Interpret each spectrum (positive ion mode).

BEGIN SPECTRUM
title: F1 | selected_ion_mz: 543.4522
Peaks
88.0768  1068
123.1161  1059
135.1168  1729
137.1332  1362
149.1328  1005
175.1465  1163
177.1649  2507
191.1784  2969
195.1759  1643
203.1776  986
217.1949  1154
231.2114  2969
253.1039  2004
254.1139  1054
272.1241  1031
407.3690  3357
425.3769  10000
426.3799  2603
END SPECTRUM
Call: Unknown. Retention 910 s.

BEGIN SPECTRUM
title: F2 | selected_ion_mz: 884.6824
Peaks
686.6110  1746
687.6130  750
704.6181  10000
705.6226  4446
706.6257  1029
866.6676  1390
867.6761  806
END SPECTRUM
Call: Tentatively the lipid HexCer 44:3;O5 (C50H93NO11, [M+H]+). Retention 913 s.
Peaks:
- 866.6676: C50H92NO10+ loss of H2O
- 704.6181: C44H82NO5+
- 686.6110: C44H80NO4+

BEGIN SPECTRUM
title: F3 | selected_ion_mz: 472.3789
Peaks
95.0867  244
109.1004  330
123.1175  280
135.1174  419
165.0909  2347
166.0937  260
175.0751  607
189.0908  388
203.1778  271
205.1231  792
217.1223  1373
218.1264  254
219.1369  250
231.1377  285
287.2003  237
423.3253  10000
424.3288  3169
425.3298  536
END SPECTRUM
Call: [M+NH4]+ of C30H46O3; a weak lead is COCc1c(O)c(C)c(C)c2c1CCC(C)(CCC=C(C)CCC=C(C)CCC=C(C)C)O2 or something close to it. Retention 914 s.
Possible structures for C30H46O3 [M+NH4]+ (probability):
- COCc1c(O)c(C)c(C)c2c1CCC(C)(CCC=C(C)CCC=C(C)CCC=C(C)C)O2: 0.15
- none of these: 0.85
Peaks:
- 423.3253: C29H43O2+ loss of CH7NO
- 217.1223: C14H17O2+
- 205.1231: C13H17O2+
- 175.0751: C11H11O2+
- 165.0909: C10H13O2+

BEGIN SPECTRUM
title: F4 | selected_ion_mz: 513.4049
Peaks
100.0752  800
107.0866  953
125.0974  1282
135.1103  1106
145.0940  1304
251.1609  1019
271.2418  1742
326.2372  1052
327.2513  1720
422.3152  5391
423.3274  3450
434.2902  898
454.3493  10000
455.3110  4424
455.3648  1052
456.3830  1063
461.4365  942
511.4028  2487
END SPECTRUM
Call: Ion formula probably C32H53N2O3+. Another ion of the same compound would help confirm this. Much of the strong signal is not assigned to this ion. Retention 915 s.

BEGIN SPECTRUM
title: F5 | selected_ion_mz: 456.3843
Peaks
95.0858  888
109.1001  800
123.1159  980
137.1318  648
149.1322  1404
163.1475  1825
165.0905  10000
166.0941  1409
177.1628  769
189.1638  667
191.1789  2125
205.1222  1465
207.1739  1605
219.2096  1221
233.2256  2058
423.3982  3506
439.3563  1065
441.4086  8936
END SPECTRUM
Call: Ion C30H50NO2+, likely [M+NH4]+ of C30H46O2; structure open. Retention 918 s.
Peaks:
- 439.3563: C30H47O2+ loss of NH3
- 233.2256: C17H29+
- 219.2096: C16H27+
- 207.1739: C14H23O+
- 205.1222: C13H17O2+
- 189.1638: C14H21+
- 177.1628: C13H21+
- 165.0905: C10H13O2+
- 109.1001: C8H13+
- 95.0858: C7H11+

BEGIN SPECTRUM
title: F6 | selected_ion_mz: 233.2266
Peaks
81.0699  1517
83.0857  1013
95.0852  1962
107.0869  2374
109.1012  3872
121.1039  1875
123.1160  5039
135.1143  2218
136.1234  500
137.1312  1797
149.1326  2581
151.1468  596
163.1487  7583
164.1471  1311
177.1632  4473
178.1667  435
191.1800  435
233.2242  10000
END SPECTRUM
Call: Tentative formulas, best first: C17H29+ (score 0.87, explains 58%). If C17H29+: assigned ions: 177.1632 C13H21+, 109.1012 C8H13+, 95.0852 C7H11+, 83.0857 C6H11+, 81.0699 C6H9+. Mass differences fit C4H8 to 177.1632. Retention 919 s.

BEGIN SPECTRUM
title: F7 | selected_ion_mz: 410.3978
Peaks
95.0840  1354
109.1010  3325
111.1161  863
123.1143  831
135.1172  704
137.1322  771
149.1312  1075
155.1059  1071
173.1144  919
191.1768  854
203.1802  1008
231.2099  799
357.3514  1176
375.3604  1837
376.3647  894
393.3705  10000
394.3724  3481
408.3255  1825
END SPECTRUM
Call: Mass differences fit NH3 to 393.3705, H2O + NH3 to 375.3604. Fragments with one fitting formula: 111.1161 C8H15+, 109.1010 C8H13+. Retention 919 s.

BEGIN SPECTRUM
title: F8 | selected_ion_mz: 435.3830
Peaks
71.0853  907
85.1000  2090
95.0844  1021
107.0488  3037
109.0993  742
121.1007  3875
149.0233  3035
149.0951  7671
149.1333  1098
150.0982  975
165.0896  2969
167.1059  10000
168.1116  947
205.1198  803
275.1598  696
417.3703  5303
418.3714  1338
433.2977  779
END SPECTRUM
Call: Ion formula probably C28H51O3+. Retention 920 s.
Peaks:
- 417.3703: C28H49O2+ loss of H2O
- 167.1059: C10H15O2+
- 149.0951: C10H13O+
- 107.0488: C7H7O+
- 71.0853: C5H11+

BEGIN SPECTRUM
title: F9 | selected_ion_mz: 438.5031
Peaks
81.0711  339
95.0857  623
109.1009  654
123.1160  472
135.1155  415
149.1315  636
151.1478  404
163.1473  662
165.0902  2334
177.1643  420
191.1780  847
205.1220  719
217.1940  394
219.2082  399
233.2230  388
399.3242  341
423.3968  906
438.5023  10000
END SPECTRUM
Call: Fragments with one fitting formula: 151.1478 C11H19+, 109.1009 C8H13+, 95.0857 C7H11+. Retention 923 s.

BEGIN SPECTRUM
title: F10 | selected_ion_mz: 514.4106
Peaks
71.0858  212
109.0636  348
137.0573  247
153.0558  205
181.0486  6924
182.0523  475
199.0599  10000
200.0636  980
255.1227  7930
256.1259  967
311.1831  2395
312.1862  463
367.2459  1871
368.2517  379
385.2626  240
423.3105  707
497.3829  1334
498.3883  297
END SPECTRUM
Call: Ion C29H56NO6+, likely [M+NH4]+ of C29H52O6; structure open. Retention 929 s.
Peaks:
- 497.3829: C29H53O6+ loss of NH3
- 255.1227: C13H19O5+
- 199.0599: C9H11O5+
- 181.0486: C9H9O4+

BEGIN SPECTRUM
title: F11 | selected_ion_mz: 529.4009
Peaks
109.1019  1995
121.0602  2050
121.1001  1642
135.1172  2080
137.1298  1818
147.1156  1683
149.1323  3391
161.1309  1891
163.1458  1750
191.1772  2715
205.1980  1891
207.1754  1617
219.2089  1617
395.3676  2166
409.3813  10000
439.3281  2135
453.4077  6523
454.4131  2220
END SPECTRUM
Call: Ion formula probably C32H53N2O4+. Retention 931 s.
Peaks:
- 409.3813: C30H49+
- 395.3676: C29H47+
- 147.1156: C11H15+
- 121.0602: C3H9N2O3+
- 109.1019: C8H13+

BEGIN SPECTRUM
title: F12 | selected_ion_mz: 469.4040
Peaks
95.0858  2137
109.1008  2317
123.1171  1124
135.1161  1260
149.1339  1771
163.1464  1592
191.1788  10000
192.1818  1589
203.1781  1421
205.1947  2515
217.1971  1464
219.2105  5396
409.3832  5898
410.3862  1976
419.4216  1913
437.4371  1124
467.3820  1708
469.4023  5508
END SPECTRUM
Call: Ion C32H53O2+, likely [M+H]+ of C32H52O2; structure open. Likely class: Prenol lipids. Retention 931 s.
Possible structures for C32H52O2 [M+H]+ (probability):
- beta-amyrin acetate, CC(=O)OC1CCC2(C)C(CCC3(C)C2CC=C2C4CC(C)(C)CCC4(C)CCC23C)C1(C)C: 0.05
- CC(=O)OC1CCC2(C)C(CCC3(C)C2CC=C2C4C(C)C(C)CCC4(C)CCC23C)C1(C)C: 0.05
- none of these: 0.90
Peaks:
- 469.4023: C32H53O2+ precursor
- 409.3832: C30H49+ loss of C2H4O2
- 219.2105: C16H27+
- 205.1947: C15H25+
- 203.1781: C15H23+
- 109.1008: C8H13+
- 95.0858: C7H11+

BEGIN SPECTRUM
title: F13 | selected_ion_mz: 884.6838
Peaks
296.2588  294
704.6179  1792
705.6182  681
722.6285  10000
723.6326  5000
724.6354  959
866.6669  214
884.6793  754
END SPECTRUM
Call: Mass differences fit C6H10O5 to 722.6285, C6H12O6 to 704.6179. Retention 942 s.

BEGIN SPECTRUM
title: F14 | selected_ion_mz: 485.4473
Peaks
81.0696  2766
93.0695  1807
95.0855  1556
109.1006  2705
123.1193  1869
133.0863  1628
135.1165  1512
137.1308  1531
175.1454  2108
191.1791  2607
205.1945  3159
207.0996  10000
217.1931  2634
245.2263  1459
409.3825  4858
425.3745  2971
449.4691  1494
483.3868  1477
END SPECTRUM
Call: Composition C32H57N2O+; not identified further. Another ion of the same compound would help confirm this. Retention 944 s.

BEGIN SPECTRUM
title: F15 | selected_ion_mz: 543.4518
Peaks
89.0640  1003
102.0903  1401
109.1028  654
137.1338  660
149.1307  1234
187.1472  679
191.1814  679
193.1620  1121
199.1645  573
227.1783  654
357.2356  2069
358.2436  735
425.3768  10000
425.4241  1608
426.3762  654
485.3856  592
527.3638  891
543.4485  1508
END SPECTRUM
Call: Ion formula probably C34H59N2O3+. Another ion of the same compound would help confirm this. Retention 948 s.
Peaks:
- 543.4485: C34H59N2O3+ precursor
- 425.3768: C30H49O+
- 227.1783: C17H23+
- 187.1472: C14H19+
- 102.0903: C5H12NO+

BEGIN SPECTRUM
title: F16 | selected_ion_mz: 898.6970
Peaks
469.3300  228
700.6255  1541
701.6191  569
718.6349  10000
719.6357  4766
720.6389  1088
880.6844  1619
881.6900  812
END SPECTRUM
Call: Mass differences fit H2O to 880.6844, C6H12O6 to 718.6349. Retention 954 s.

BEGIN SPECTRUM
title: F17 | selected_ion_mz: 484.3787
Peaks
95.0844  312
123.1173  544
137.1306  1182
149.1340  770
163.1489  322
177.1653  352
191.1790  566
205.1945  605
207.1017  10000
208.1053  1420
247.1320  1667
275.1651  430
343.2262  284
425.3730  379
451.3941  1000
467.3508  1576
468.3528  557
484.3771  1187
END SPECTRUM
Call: [M+NH4]+ of C31H46O3; a weak lead is CC(=O)Oc1c(C)c(C)c2c(c1C)CCC(C)(CCC=C(C)CCC=C(C)CCC=C(C)C)O2 or something close to it. Likely class: Prenol lipids. Retention 959 s.
Possible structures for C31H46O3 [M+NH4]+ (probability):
- CC(=O)Oc1c(C)c(C)c2c(c1C)CCC(C)(CCC=C(C)CCC=C(C)CCC=C(C)C)O2: 0.48
- CC(=O)Oc1c(C)c(C)c(O)c(CC=C(C)CCC=C(C)CCC=C(C)CCC=C(C)C)c1C: 0.05
- CC(C)=CCCC(C)=CCCC(C)=CCCC1(C)CCc2cc(OC(=O)C(C)C)cc(C)c2O1: 0.03
- none of these: 0.44
Peaks:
- 484.3771: C31H50NO3+ precursor
- 467.3508: C31H47O3+ loss of NH3
- 275.1651: C17H23O3+
- 247.1320: C15H19O3+
- 207.1017: C12H15O3+
- 205.1945: C15H25+

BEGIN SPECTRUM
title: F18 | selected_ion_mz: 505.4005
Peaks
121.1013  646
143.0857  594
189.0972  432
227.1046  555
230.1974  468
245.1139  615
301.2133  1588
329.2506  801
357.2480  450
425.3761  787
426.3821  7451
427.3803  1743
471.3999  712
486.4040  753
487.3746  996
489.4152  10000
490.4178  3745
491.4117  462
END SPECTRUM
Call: Fragments with one fitting formula: 143.0857 C11H11+. Retention 960 s.

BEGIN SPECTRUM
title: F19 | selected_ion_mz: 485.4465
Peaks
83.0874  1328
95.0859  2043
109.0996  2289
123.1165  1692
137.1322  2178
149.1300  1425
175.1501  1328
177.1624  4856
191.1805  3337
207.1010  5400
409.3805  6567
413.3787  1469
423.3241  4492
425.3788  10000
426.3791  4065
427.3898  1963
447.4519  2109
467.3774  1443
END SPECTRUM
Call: Composition C32H57N2O+; not identified further. Another ion of the same compound would help confirm this. Retention 966 s.

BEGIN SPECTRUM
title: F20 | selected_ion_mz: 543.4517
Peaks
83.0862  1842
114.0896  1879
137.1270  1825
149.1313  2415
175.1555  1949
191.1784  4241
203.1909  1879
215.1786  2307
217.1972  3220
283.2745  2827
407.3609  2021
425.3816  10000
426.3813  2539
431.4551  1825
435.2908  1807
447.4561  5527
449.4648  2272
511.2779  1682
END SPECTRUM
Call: Ion formula probably C34H59N2O3+. Another ion of the same compound would help confirm this. Retention 969 s.

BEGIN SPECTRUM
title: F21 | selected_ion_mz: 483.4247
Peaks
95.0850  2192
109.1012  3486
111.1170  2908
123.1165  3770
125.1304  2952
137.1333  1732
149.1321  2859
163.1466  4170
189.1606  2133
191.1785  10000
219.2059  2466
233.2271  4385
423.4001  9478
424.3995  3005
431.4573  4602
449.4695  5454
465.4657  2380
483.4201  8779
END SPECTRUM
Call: Fragments with one fitting formula: 111.1170 C8H15+, 109.1012 C8H13+, 95.0850 C7H11+. Retention 973 s.

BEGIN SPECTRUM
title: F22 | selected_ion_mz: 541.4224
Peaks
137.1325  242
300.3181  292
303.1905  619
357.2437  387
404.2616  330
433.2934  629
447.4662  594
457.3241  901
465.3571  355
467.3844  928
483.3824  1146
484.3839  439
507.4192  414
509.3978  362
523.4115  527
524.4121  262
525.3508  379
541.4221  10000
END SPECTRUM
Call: Mass differences fit H2O to 523.4115. Retention 977 s.

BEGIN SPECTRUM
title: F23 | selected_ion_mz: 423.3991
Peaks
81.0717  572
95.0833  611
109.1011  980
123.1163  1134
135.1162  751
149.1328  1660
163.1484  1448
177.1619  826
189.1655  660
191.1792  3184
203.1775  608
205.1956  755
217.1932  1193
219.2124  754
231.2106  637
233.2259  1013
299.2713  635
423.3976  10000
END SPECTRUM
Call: Ion formula probably C31H51+. Retention 979 s.
Peaks:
- 423.3976: C31H51+ precursor
- 299.2713: C22H35+
- 233.2259: C17H29+
- 231.2106: C17H27+
- 205.1956: C15H25+
- 109.1011: C8H13+

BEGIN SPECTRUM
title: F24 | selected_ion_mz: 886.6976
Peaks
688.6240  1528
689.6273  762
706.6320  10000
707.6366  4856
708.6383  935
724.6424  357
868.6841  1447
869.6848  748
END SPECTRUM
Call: Probably HexCer 44:2;O5, C50H95NO11, as [M+H]+. Retention 980 s.
Peaks:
- 868.6841: C50H94NO10+ loss of H2O
- 706.6320: C44H84NO5+
- 688.6240: C44H82NO4+

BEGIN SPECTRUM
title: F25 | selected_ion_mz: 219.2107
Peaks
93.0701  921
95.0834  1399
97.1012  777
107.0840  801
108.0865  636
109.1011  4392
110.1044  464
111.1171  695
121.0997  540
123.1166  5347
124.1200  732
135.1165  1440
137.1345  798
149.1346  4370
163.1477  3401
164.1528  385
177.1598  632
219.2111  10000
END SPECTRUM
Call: Ion formula probably C16H27+. A better scan would help confirm this. Retention 986 s.
Peaks:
- 219.2111: C16H27+ precursor
- 111.1171: C8H15+
- 109.1011: C8H13+
- 97.1012: C7H13+
- 93.0701: C7H9+

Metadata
Source given for the study: eudicotyledons
Acquired on: Maxis II q-TOF
Preparation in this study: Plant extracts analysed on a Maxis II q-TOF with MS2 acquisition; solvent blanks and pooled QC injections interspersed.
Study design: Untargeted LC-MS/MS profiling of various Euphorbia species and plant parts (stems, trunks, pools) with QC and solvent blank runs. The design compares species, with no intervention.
Project: Various plant parts
